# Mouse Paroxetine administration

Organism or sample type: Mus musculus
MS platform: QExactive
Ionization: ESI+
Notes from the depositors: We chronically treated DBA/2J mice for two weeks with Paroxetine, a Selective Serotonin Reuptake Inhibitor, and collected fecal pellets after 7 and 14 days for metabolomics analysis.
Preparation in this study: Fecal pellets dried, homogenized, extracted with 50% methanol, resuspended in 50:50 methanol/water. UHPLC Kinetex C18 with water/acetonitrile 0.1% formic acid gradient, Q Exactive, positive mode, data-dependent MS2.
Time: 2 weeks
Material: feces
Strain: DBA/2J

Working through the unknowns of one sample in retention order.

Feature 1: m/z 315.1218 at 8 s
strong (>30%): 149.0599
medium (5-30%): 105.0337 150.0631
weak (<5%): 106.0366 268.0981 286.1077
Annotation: [M+H]+ of C18H18O5; probably Diethylene glycol dibenzoate, O=C(OCCOCCOC(=O)c1ccccc1)c1ccccc1 or a near isomer.
Assigned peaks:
- 105.0337: C7H5O+
- 149.0599: C9H9O2+
Ranked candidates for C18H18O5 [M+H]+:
- 0.42 Diethylene glycol dibenzoate, O=C(OCCOCCOC(=O)c1ccccc1)c1ccccc1
- 0.58 other

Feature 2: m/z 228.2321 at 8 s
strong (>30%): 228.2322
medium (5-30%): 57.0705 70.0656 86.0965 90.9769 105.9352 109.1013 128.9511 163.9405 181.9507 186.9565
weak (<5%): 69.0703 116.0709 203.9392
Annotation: Likely inorganic or metal-containing ion.

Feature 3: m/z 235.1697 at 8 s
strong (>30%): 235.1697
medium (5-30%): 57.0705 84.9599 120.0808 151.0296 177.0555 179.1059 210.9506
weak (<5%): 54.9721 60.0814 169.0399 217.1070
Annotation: Low-mass fragments fit 60.0814 C3H10N+, 57.0705 C4H9+.

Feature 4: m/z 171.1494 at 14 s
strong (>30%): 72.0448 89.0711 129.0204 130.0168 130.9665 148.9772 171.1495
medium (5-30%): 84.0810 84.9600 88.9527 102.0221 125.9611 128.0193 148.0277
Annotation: Tentative composition C9H19N2O+. A better scan would help confirm this. Much of the strong signal is not assigned to this ion.

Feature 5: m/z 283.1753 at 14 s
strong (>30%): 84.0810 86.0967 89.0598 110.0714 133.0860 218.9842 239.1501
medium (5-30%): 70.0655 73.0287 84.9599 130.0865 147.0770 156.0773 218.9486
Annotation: Low-mass fragments fit 89.0598 C4H9O2+, 86.0967 C5H12N+, 84.0810 C5H10N+, 73.0287 C3H5O2+, 70.0655 C4H8N+.

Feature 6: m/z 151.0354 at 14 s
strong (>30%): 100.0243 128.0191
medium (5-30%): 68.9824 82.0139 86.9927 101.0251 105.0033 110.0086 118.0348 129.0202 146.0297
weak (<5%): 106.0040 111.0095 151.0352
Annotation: Reads as magnesium adduct ion (MgC5H7N2O2+).

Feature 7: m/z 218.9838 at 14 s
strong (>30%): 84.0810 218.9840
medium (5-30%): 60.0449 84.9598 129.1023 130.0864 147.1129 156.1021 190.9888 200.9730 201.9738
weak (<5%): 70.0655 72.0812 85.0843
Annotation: Tentative composition C7H4N2NaO3S+. The call may need more than this one scan.

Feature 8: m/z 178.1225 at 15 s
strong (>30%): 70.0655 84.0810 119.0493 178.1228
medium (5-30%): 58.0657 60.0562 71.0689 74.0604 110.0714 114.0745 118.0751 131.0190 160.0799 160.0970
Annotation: Tentative composition C11H16NO+.
Assigned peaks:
- 58.0657: C3H8N+
- 70.0655: C4H8N+
- 74.0604: C3H8NO+
- 84.0810: C5H10N+ (loss of C6H6O)
- 119.0493: C8H7O+ (loss of C3H9N)
- 178.1228: C11H16NO+ (precursor)
Ranked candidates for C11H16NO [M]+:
- 0.14 trimethyl-(4-methylbenzoyl)azanium, Cc1ccc(C(=O)[N+](C)(C)C)cc1
- 0.06 (2-formylphenyl)methyl-trimethylazanium, C[N+](C)(C)Cc1ccccc1C=O
- 0.80 other

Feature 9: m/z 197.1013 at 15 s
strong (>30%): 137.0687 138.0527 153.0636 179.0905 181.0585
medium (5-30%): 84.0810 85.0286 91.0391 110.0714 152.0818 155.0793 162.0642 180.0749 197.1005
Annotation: [M+Na]+ of C6H14N4O2, probably Arginine, NC(N)=NCCCC(N)C(=O)O.
Assigned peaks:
- 84.0810: C5H10N+
- 85.0286: C4H5O2+
- 110.0714: C5H8N3+ (loss of CH6NNaO2)
- 137.0687: C5H10N2NaO+ (loss of CH4N2O)
- 138.0527: C5H9NNaO2+ (loss of CH5N3)
- 153.0636: C5H10N2NaO2+ (loss of CH4N2)
- 155.0793: C5H12N2NaO2+ (loss of CH2N2)
- 179.0905: C6H12N4NaO+ (loss of H2O)
- 180.0749: C6H11N3NaO2+ (loss of NH3)
- 197.1005: C6H14N4NaO2+ (precursor)
Ranked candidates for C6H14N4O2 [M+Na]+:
- 0.88 Arginine, NC(N)=NCCCC(N)C(=O)O
- 0.12 other

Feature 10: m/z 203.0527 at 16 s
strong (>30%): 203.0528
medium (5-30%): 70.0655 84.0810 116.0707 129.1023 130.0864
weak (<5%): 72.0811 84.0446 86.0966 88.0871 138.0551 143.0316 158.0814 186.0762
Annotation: Mass differences fit C2H4O2 to 143.0316. Low-mass fragments fit 84.0446 C4H6NO+.

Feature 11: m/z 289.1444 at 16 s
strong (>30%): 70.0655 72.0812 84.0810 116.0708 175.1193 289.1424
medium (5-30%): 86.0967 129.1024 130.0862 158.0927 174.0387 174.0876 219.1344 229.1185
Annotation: Low-mass fragments fit 116.0708 C5H10NO2+, 86.0967 C5H12N+, 84.0810 C5H10N+, 72.0812 C4H10N+, 70.0655 C4H8N+.

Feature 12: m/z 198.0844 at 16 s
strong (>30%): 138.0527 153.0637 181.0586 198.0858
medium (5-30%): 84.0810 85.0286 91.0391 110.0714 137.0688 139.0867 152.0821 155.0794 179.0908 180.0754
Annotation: Mass differences fit NH3 to 181.0586, HNCO to 155.0794, CH3NO to 153.0637. Ranked ion formulas (unconfirmed): C6H13N3NaO3+ (83% of fragment height). If right, neutral C6H13N3O3, [M+Na]+. If C6H13N3NaO3+: peaks explained: 181.0586 C6H10N2NaO3+, 180.0754 C6H11N3NaO2+, 155.0794 C5H12N2NaO2+, 153.0637 C5H10N2NaO2+, 138.0527 C5H9NNaO2+, 137.0688 C5H10N2NaO+, 110.0714 C5H8N3+, 91.0391 C3H7O3+, 85.0286 C4H5O2+, 84.0810 C5H10N+. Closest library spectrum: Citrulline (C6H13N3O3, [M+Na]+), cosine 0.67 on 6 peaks; too weak to name it. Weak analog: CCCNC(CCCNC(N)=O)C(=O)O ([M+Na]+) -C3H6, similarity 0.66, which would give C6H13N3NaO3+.

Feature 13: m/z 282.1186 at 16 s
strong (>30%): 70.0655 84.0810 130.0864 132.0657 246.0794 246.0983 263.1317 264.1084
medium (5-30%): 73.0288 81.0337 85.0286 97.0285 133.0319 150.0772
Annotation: Tentative composition C10H20NO8+.
Assigned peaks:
- 70.0655: C4H8N+
- 73.0288: C3H5O2+
- 81.0337: C5H5O+
- 84.0810: C5H10N+
- 85.0286: C4H5O2+
- 97.0285: C5H5O2+
- 130.0864: C6H12NO2+
- 132.0657: C5H10NO3+
- 150.0772: C5H12NO4+
- 246.0983: C10H16NO6+ (loss of 2 H2O)
- 264.1084: C10H18NO7+ (loss of H2O)

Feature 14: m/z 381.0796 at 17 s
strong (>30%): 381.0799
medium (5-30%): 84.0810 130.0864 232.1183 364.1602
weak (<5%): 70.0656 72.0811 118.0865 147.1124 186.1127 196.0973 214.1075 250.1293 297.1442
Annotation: Low-mass fragments fit 147.1124 C6H15N2O2+, 118.0865 C5H12NO2+, 84.0810 C5H10N+, 72.0811 C4H10N+, 70.0656 C4H8N+.

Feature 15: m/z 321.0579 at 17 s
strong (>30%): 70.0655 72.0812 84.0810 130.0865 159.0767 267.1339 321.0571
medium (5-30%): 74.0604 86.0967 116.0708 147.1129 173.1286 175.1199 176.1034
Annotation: Low-mass fragments fit 116.0708 C5H10NO2+, 86.0967 C5H12N+, 84.0810 C5H10N+, 74.0604 C3H8NO+, 72.0812 C4H10N+, 70.0655 C4H8N+.

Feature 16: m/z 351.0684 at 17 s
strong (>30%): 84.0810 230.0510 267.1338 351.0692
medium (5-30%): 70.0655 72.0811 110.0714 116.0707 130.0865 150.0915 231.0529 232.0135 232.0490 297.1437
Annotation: Low-mass fragments fit 116.0707 C5H10NO2+, 84.0810 C5H10N+, 72.0811 C4H10N+, 70.0655 C4H8N+.

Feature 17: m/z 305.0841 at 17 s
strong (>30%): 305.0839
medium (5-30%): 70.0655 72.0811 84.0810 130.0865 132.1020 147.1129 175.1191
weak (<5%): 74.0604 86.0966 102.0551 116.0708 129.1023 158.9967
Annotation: Low-mass fragments fit 116.0708 C5H10NO2+, 102.0551 C4H8NO2+, 86.0966 C5H12N+, 84.0810 C5H10N+, 74.0604 C3H8NO+, 72.0811 C4H10N+, 70.0655 C4H8N+.

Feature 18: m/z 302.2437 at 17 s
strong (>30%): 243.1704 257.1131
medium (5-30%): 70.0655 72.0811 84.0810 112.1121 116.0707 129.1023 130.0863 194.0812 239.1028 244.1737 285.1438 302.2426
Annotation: Tentative composition C15H32N3O3+. A better scan would help confirm this.
Assigned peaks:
- 70.0655: C4H8N+
- 72.0811: C4H10N+
- 84.0810: C5H10N+
- 112.1121: C7H14N+
- 116.0707: C5H10NO2+
- 129.1023: C6H13N2O+
- 130.0863: C6H12NO2+
- 243.1704: C12H23N2O3+ (loss of C3H9N)
- 302.2426: C15H32N3O3+ (precursor)

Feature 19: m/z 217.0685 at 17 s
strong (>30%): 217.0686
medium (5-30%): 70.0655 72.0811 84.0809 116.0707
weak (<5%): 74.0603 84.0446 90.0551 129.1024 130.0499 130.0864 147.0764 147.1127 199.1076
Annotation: Low-mass fragments fit 147.0764 C5H11N2O3+, 84.0446 C4H6NO+, 74.0603 C3H8NO+, 70.0655 C4H8N+.

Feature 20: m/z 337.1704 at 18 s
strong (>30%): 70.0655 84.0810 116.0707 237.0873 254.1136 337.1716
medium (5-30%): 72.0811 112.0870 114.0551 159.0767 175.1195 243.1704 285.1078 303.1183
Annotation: Tentative composition C12H25N4O7+. A better scan would help confirm this.
Assigned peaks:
- 70.0655: C4H8N+
- 72.0811: C4H10N+
- 84.0810: C5H10N+
- 112.0870: C5H10N3+
- 114.0551: C5H8NO2+
- 116.0707: C5H10NO2+
- 159.0767: C6H11N2O3+
- 175.1195: C6H15N4O2+
- 237.0873: C11H13N2O4+
- 254.1136: C11H16N3O4+ (loss of CH9NO3)
- 337.1716: C12H25N4O7+ (precursor)

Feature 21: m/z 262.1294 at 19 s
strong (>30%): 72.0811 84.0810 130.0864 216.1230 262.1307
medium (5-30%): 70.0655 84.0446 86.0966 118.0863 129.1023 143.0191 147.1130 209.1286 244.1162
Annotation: The ion is C11H20NO6+. Likely class: Carboxylic acids and derivatives. A better scan would help confirm this.
Assigned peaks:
- 70.0655: C4H8N+
- 72.0811: C4H10N+
- 84.0446: C4H6NO+
- 84.0810: C5H10N+
- 86.0966: C5H12N+
- 118.0863: C5H12NO2+
- 130.0864: C6H12NO2+
- 216.1230: C10H18NO4+ (loss of CH2O2)
- 262.1307: C11H20NO6+ (precursor)
Ranked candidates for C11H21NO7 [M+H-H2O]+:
- 0.05 CC(C)C(NCC(=O)C(O)C(O)C(O)CO)C(=O)O
- 0.04 Fructosyl valine, CC(C)C(NC1(CO)OC(CO)C(O)C1O)C(=O)O
- 0.04 N-(1-Deoxy-1-fructosyl)valine, CC(C)C(NCC1(O)OC(CO)C(O)C1O)C(=O)O
- 0.87 other

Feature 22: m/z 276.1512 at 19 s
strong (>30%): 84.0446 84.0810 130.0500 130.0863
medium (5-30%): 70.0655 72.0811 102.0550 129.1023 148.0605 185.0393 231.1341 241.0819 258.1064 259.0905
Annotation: Low-mass fragments fit 84.0810 C5H10N+, 72.0811 C4H10N+, 70.0655 C4H8N+.

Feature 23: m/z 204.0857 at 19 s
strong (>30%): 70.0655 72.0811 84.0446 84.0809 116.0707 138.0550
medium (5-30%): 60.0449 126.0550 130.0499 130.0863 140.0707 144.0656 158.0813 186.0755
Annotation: Likely formula C8H13NO5 ([M+H]+, ion C8H14NO5+).
Assigned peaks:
- 60.0449: C2H6NO+
- 70.0655: C4H8N+
- 72.0811: C4H10N+
- 84.0446: C4H6NO+
- 84.0809: C5H10N+
- 116.0707: C5H10NO2+ (loss of C3H4O3)
- 126.0550: C6H8NO2+ (loss of C2H6O3)
- 130.0499: C5H8NO3+ (loss of C3H6O2)
- 130.0863: C6H12NO2+ (loss of C2H2O3)
- 138.0550: C7H8NO2+ (loss of CH6O3)
- 140.0707: C7H10NO2+ (loss of CH2O2 + H2O)
- 144.0656: C6H10NO3+ (loss of C2H4O2)
- 158.0813: C7H12NO3+ (loss of CH2O2)
- 186.0755: C8H12NO4+ (loss of H2O)

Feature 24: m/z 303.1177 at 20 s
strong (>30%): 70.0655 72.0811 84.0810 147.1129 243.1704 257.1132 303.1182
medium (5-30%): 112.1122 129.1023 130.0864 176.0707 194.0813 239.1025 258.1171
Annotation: Likely formula C12H18N2O7 ([M+H]+, ion C12H19N2O7+).
Assigned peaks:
- 70.0655: C4H8N+
- 72.0811: C4H10N+
- 84.0810: C5H10N+
- 112.1122: C7H14N+
- 129.1023: C6H13N2O+
- 130.0864: C6H12NO2+
- 147.1129: C6H15N2O2+
- 176.0707: C10H10NO2+
- 194.0813: C10H12NO3+
- 239.1025: C11H15N2O4+ (loss of CH2O2 + H2O)
- 257.1132: C11H17N2O5+ (loss of CH2O2)
- 303.1182: C12H19N2O7+ (precursor)

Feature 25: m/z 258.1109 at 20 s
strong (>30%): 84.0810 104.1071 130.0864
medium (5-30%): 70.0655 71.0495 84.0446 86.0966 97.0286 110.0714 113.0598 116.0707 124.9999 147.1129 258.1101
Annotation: Tentative composition C8H21NO6P+. A better scan would help confirm this.
Assigned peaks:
- 70.0655: C4H8N+
- 71.0495: C4H7O+
- 84.0446: C4H6NO+
- 84.0810: C5H10N+
- 86.0966: C5H12N+
- 97.0286: C5H5O2+
- 104.1071: C5H14NO+
- 113.0598: C6H9O2+
- 116.0707: C5H10NO2+
- 124.9999: C2H6O4P+
- 130.0864: C6H12NO2+
- 258.1101: C8H21NO6P+ (precursor)

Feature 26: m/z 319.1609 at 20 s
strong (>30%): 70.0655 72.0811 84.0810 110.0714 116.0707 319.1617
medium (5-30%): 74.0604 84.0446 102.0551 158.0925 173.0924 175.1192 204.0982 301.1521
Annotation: Tentative composition C12H23N4O6+. A better scan would help confirm this.
Assigned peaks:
- 70.0655: C4H8N+
- 72.0811: C4H10N+
- 74.0604: C3H8NO+
- 84.0446: C4H6NO+
- 84.0810: C5H10N+
- 102.0551: C4H8NO2+
- 110.0714: C5H8N3+
- 116.0707: C5H10NO2+
- 158.0925: C6H12N3O2+
- 173.0924: C7H13N2O3+
- 175.1192: C6H15N4O2+
- 204.0982: C7H14N3O4+
- 301.1521: C12H21N4O5+ (loss of H2O)
- 319.1617: C12H23N4O6+ (precursor)

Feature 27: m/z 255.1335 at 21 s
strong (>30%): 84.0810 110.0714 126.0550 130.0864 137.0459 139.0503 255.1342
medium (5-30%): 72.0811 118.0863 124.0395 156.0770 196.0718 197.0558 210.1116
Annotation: Likely formula C12H18N2O4 ([M+H]+, ion C12H19N2O4+). Likely class: Carboxylic acids and derivatives. A better scan would help confirm this.
Assigned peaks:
- 72.0811: C4H10N+
- 84.0810: C5H10N+
- 118.0863: C5H12NO2+
- 124.0395: C6H6NO2+
- 126.0550: C6H8NO2+
- 130.0864: C6H12NO2+
- 139.0503: C6H7N2O2+
- 197.0558: C8H9N2O4+ (loss of C4H10)
- 210.1116: C11H16NO3+ (loss of CH3NO)
- 255.1342: C12H19N2O4+ (precursor)
Ranked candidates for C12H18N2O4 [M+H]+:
- 0.11 Pyridosine, Cc1cc(=O)c(O)cn1CCCCC(N)C(=O)O
- 0.04 Furosine, NC(CCCCNCC(=O)c1ccco1)C(=O)O
- 0.85 other

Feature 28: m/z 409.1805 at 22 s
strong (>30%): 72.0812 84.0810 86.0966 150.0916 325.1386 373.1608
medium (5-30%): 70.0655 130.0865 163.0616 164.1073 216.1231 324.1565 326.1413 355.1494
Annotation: Likely formula C16H28N2O10 ([M+H]+, ion C16H29N2O10+).
Assigned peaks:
- 70.0655: C4H8N+
- 72.0812: C4H10N+
- 84.0810: C5H10N+
- 86.0966: C5H12N+
- 130.0865: C6H12NO2+
- 150.0916: C9H12NO+
- 164.1073: C10H14NO+
- 216.1231: C10H18NO4+
- 325.1386: C15H21N2O6+ (loss of CH8O4)
- 355.1494: C16H23N2O7+ (loss of 3 H2O)
- 373.1608: C16H25N2O8+ (loss of 2 H2O)
Ranked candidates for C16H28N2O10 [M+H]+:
- 0.34 N-(1-deoxyfructos-1-yl)-isoleucyl-aspartate, CCC(C)C(NCC1(O)OCC(O)C(O)C1O)C(=O)NC(CC(=O)O)C(=O)O
- 0.05 N-(1-deoxyfructos-1-yl)-valyl-glutamate, CC(C)C(NCC1(O)OCC(O)C(O)C1O)C(=O)NC(CCC(=O)O)C(=O)O
- 0.04 CC(C)CC(NCC(=O)C(O)C(O)C(O)CO)C(=O)NC(CC(=O)O)C(=O)O (in silico)
- 0.57 other

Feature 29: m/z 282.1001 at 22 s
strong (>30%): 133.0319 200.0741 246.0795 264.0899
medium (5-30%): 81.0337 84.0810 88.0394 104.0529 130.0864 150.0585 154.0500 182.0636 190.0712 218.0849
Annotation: Likely formula C10H19NO6S ([M+H]+, ion C10H20NO6S+).
Assigned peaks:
- 81.0337: C5H5O+
- 84.0810: C5H10N+
- 88.0394: C3H6NO2+
- 104.0529: C4H10NS+
- 130.0864: C6H12NO2+
- 133.0319: C5H9O2S+
- 150.0585: C5H12NO2S+
- 154.0500: C7H8NO3+
- 182.0636: C9H12NOS+
- 190.0712: C7H12NO5+ (loss of C3H8OS)
- 200.0741: C9H14NO2S+ (loss of CH6O4)
- 218.0849: C9H16NO3S+ (loss of CH2O2 + H2O)
- 246.0795: C10H16NO4S+ (loss of 2 H2O)
- 264.0899: C10H18NO5S+ (loss of H2O)
Ranked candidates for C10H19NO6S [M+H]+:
- 0.12 CSCCC(NCC(=O)C(O)C(O)CO)C(=O)O
- 0.88 other
